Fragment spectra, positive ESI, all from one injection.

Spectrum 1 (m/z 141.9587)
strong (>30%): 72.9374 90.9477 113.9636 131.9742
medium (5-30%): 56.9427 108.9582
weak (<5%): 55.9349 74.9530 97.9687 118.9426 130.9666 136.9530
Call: Reads as inorganic or metal-containing ion. Retention time: 7 s.

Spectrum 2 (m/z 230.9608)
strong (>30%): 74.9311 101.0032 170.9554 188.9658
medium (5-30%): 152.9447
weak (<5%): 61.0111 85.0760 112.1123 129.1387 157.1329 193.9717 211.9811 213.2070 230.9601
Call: Reads as inorganic or metal-containing ion. Retention time: 33 s.

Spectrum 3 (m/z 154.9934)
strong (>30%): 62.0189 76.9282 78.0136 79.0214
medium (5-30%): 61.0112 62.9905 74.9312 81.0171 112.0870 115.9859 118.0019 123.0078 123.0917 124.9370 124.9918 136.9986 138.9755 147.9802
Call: Formula: undetermined. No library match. Retention time: 34 s.

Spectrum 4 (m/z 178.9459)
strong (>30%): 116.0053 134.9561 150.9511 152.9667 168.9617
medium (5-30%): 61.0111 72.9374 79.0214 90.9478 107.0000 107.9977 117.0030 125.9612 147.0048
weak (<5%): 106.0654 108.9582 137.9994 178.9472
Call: Reads as inorganic or metal-containing ion. Retention time: 35 s.

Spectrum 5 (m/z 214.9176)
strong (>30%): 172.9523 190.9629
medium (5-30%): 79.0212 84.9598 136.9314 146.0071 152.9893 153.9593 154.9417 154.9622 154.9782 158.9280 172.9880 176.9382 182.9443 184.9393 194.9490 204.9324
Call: Reads as inorganic or metal-containing ion. Retention time: 35 s.

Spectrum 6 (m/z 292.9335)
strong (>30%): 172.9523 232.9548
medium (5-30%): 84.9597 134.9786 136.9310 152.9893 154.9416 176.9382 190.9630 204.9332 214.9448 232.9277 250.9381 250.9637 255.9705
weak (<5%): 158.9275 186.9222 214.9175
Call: Reads as inorganic or metal-containing ion. Retention time: 36 s.

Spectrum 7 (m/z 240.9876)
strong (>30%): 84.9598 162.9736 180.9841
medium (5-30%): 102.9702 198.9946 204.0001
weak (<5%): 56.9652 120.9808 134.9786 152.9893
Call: Reads as inorganic or metal-containing ion. This scan alone may not settle the call. Retention time: 38 s.

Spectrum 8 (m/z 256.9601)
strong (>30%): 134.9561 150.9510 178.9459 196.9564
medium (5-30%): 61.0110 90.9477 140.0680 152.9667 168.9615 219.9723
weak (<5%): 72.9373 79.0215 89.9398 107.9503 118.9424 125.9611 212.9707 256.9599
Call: Reads as inorganic or metal-containing ion. Retention time: 40 s.

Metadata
MS platform: Q Exactive
Material: NIH natural products library pooled plates 8, 10, 18, 20, 28
Method: ddMS2 without in-source fragmentation
Run type: standard
Dataset: IIN - Benchmarking dataset - NIH Natural Products - Dilutions and in-source fragmentation experiments
MassIVE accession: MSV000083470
